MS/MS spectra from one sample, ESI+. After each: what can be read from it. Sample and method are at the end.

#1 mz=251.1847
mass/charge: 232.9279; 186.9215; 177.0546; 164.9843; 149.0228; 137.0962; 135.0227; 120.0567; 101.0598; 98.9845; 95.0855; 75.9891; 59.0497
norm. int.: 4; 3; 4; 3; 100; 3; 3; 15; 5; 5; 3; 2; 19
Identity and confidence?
Fragments with one fitting formula: 59.0497 C3H7O+. No confident formula. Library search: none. Retention time: 132 s.

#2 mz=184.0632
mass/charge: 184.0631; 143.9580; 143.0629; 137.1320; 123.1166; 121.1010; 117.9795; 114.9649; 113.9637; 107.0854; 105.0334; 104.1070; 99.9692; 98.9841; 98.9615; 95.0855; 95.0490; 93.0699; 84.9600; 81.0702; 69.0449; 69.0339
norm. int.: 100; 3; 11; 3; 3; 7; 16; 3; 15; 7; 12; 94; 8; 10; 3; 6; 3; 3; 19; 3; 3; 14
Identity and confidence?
Tentatively choline sulfate, C[N+](C)(C)CCOS(=O)(=O)[O-] (C5H13NO4S, [M+H]+). A better scan would help confirm this. Retention time: 133 s.
Chance of each structure for C5H13NO4S [M+H]+: choline sulfate, C[N+](C)(C)CCOS(=O)(=O)[O-]: 0.66; something else: 0.34
Assigned peaks: 69.0339 C4H5O+; 104.1070 C5H14NO+ (loss of SO3); 184.0631 C5H14NO4S+ (precursor)

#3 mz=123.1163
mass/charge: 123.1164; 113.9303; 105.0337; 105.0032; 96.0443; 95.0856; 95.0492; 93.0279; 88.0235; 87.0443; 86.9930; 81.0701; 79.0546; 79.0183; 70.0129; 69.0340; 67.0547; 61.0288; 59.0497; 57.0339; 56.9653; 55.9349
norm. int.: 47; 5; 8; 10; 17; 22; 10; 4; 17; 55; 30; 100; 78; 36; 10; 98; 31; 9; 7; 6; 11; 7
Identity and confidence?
Ion formula C9H15+; adduct and structure open. A better scan would help confirm this. Retention time: 134 s.

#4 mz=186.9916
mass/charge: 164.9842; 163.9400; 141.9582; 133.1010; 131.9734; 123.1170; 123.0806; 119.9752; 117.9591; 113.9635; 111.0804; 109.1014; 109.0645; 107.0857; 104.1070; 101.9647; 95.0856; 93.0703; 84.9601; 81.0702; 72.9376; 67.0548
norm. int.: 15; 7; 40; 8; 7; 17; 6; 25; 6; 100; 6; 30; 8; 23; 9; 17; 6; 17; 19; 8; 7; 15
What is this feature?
Reads as inorganic or metal-containing ion. Retention time: 134 s.

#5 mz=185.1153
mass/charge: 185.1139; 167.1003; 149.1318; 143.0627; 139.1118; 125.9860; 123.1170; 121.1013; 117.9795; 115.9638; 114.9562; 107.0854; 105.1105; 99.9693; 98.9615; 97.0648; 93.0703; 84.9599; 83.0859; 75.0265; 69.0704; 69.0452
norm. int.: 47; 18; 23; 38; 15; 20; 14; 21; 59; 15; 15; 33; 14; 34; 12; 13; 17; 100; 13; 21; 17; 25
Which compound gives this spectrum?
Ion formula probably C10H17O3+. A better scan would help confirm this. Much of the strong signal is not assigned to this ion. Retention time: 134 s.

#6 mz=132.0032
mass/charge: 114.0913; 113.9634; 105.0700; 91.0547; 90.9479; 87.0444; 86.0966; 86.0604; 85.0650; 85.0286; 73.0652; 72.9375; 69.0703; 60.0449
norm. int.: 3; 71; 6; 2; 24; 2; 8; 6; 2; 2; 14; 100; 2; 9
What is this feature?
No confident formula. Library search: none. Retention time: 135 s.

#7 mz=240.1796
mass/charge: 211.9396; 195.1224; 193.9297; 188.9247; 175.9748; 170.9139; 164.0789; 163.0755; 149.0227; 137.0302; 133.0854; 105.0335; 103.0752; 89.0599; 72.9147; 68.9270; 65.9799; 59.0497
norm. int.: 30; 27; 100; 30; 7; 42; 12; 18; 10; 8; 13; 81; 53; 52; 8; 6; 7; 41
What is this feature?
Ion formula C10H26NO5+; adduct and structure open. Much of the strong signal is not assigned to this ion. Retention time: 135 s.

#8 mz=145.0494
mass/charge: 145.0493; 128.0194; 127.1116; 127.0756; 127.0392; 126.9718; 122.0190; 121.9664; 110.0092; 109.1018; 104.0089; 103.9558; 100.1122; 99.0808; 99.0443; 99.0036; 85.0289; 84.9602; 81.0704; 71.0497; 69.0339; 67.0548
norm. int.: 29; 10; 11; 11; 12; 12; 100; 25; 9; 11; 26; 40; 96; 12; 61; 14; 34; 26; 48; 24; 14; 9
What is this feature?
Ion formula C6H9O4+; adduct and structure open. Much of the strong signal is not assigned to this ion. Retention time: 135 s.

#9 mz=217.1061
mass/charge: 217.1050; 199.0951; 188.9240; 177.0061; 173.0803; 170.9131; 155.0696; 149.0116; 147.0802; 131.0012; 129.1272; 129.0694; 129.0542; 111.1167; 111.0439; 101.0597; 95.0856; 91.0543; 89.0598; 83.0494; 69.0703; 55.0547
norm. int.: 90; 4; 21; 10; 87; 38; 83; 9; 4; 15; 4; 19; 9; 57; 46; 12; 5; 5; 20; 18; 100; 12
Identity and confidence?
C10H17O5+; most likely C10H16O5 as [M+H]+. No structure assigned. Retention time: 136 s.
Chance of each structure: Lactone G (AA-DEG), O=C1CCCCC(=O)OCCOCCO1 as [M+H]+: 0.30; bis(2-hydroxyethyl) hexanedioate, O=C(CCCCC(=O)OCCO)OCCO as [M+H-H2O]+: 0.10; 6-[2-(2-hydroxyethoxy)ethoxy]-6-oxohexanoic acid, O=C(O)CCCCC(=O)OCCOCCO as [M+H-H2O]+: 0.03; something else: 0.57
Assigned peaks: 55.0547 C4H7+; 69.0703 C5H9+; 83.0494 C5H7O+; 89.0598 C4H9O2+; 91.0543 C7H7+; 95.0856 C7H11+; 101.0597 C5H9O2+; 111.0439 C6H7O2+; 111.1167 C8H15+; 129.0542 C6H9O3+ (loss of C4H8O2); 155.0696 C8H11O3+ (loss of C2H6O2); 173.0803 C8H13O4+ (loss of C2H4O); 199.0951 C10H15O4+ (loss of H2O); 217.1050 C10H17O5+ (precursor)

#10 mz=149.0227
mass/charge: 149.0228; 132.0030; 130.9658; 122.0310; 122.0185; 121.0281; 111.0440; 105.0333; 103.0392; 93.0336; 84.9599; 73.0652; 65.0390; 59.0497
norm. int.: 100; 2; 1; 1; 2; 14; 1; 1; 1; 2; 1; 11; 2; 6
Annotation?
Ion formula C8H5O3+; adduct and structure open. A better scan would help confirm this. Retention time: 136 s.

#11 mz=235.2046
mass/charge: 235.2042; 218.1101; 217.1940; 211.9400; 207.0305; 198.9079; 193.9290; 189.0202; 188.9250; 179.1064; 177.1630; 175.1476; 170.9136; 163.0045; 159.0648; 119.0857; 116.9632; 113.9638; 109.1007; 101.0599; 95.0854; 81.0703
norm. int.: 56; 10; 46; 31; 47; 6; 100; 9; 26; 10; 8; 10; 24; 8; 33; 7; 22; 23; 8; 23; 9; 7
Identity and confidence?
Ion formula probably C16H27O+. A better scan would help confirm this. Much of the strong signal is not assigned to this ion. Retention time: 137 s.

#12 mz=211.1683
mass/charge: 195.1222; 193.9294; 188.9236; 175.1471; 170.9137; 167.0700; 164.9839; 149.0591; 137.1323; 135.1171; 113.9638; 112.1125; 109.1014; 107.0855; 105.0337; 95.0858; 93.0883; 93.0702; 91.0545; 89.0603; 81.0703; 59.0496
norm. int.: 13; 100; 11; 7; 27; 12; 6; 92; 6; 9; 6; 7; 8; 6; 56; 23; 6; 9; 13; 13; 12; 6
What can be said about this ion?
C13H23O2+; most likely C13H22O2 as [M+H]+. No structure assigned. Much of the strong signal is not assigned to this ion. Retention time: 138 s.

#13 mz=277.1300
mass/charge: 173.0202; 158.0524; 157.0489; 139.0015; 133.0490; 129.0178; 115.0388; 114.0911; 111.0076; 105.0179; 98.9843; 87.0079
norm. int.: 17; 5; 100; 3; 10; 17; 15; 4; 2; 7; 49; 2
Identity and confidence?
Fragments with one fitting formula: 115.0388 C5H7O3+. No confident formula. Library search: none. Retention time: 138 s.

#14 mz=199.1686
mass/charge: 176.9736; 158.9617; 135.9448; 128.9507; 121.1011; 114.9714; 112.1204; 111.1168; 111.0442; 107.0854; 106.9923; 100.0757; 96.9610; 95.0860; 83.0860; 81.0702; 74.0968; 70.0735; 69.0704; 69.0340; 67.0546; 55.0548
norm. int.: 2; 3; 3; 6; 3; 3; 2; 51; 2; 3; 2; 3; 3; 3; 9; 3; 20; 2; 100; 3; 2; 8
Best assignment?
C12H23O2+; most likely C12H22O2 as [M+H]+. No structure assigned. Retention time: 138 s.
Assigned peaks: 55.0548 C4H7+; 69.0704 C5H9+; 83.0860 C6H11+; 111.1168 C8H15+ (loss of C4H8O2)

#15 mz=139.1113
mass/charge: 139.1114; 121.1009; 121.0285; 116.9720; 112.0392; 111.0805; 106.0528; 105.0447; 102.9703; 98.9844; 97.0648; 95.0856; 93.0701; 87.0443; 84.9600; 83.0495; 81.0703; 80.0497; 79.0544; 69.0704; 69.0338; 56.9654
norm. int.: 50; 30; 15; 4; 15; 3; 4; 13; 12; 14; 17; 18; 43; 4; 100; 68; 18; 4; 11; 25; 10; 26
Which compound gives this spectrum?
Ion formula C9H15O+; adduct and structure open. Retention time: 138 s.
Chance of each structure for C9H14O [M+H]+: Trans,cis-2,6-Nonadienal, CCC=CCCC=CC=O: 0.14; 7-methyloct-6-en-1-yn-3-ol, C#CC(O)CCC=C(C)C: 0.05; CC(C)C1C=CC(=O)CC1: 0.05; something else: 0.76
Assigned peaks: 69.0338 C4H5O+ (loss of C5H10); 69.0704 C5H9+ (loss of C4H6O); 79.0544 C6H7+ (loss of C3H8O); 81.0703 C6H9+ (loss of C3H6O); 83.0495 C5H7O+ (loss of C4H8); 93.0701 C7H9+ (loss of C2H6O); 95.0856 C7H11+ (loss of C2H4O); 97.0648 C6H9O+ (loss of C3H6); 121.1009 C9H13+ (loss of H2O); 139.1114 C9H15O+ (precursor)

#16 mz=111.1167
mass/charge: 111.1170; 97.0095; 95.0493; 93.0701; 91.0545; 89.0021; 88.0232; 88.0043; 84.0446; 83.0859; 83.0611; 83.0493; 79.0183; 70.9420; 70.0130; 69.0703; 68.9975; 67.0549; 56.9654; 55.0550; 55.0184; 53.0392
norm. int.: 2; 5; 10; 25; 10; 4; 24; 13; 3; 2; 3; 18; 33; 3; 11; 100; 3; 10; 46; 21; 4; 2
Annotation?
Ion formula probably C8H15+. A better scan would help confirm this. Retention time: 140 s.

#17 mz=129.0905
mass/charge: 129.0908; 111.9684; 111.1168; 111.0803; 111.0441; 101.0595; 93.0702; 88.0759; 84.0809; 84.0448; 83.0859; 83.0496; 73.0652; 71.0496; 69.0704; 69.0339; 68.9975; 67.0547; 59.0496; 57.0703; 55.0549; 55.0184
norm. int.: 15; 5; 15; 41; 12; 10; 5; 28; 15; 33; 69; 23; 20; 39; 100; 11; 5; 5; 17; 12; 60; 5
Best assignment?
Neutral losses: H2O to 111.0803, CH2O2 to 83.0859, C2H6O to 83.0496, C2H4O2 to 69.0704. Fragments with one fitting formula: 88.0759 C4H10NO+, 84.0809 C5H10N+, 84.0448 C4H6NO+, 83.0859 C6H11+, 83.0496 C5H7O+, 73.0652 C4H9O+, 71.0496 C4H7O+, 69.0704 C5H9+, 69.0339 C4H5O+, 59.0496 C3H7O+, 57.0703 C4H9+, 55.0549 C4H7+. Possible markers: 84.0448 (glutamate or glutamine fragment). No confident formula. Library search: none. Retention time: 142 s.

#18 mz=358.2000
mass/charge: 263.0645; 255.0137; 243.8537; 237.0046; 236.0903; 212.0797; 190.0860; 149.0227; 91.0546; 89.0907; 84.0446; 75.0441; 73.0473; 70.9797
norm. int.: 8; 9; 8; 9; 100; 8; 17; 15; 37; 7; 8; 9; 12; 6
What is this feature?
Ion formula probably C21H28NO4+. Retention time: 142 s.
Assigned peaks: 75.0441 C3H7O2+; 84.0446 C4H6NO+; 91.0546 C7H7+; 149.0227 C8H5O3+; 190.0860 C11H12NO2+; 236.0903 C12H14NO4+

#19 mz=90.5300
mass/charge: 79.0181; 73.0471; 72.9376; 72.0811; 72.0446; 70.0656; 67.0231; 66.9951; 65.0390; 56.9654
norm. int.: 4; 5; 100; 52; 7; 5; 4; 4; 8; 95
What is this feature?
No confident formula. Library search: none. Retention time: 143 s.

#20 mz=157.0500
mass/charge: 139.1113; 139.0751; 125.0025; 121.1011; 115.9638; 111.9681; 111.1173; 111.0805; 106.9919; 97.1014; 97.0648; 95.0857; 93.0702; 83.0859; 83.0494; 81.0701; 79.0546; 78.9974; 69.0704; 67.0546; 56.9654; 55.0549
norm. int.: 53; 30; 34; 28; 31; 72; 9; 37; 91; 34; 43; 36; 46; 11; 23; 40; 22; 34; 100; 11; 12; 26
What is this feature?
Ion formula probably C7H9O4+. A better scan would help confirm this. Much of the strong signal is not assigned to this ion. Retention time: 147 s.

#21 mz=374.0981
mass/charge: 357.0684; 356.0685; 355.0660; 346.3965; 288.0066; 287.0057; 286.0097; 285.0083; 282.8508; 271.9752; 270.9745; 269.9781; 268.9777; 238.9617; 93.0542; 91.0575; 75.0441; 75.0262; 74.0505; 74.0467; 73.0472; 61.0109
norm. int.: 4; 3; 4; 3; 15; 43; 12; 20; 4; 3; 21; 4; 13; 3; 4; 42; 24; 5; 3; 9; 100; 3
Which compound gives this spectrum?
Reads as metal adduct ion. Retention time: 148 s.

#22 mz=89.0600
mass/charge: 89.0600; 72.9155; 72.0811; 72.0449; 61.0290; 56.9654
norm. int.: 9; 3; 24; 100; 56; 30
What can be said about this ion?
Ion formula C4H9O2+; adduct and structure open. A better scan would help confirm this. Much of the strong signal is not assigned to this ion. Retention time: 148 s.

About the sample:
The study covers: Bacteria, Fungi
Acquired on: Q Exactive Plus
Sample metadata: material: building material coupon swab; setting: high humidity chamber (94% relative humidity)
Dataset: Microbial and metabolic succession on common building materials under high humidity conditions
Keywords: metabolomics, built environment
